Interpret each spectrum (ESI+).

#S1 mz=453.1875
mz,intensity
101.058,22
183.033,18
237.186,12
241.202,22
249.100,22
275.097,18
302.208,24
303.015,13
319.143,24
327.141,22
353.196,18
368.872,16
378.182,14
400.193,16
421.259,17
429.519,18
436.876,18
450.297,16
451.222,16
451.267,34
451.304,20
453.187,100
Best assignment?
Ion formula C24H30NaO7+; adduct and structure open. This ion alone may not settle the call. RT 4.9 min.

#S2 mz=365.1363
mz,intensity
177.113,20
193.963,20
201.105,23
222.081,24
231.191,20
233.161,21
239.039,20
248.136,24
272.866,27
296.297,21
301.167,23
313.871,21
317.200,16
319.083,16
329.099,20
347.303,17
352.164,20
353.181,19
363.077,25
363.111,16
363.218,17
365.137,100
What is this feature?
Ion formula probably C20H22NaO5+. This ion alone may not settle the call. Much of the strong signal is not assigned to this ion. RT 5.0 min.

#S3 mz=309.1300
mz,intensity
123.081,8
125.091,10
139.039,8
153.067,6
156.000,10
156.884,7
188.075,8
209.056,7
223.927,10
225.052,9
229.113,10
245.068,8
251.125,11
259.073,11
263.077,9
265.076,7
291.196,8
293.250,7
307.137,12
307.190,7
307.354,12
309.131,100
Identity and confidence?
Ion formula probably C14H22NaO6+. This ion alone may not settle the call. RT 5.1 min.

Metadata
Acquired on: maXis
Run type: blank
Method: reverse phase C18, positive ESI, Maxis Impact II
Study: Lululemon clothes study
Accession: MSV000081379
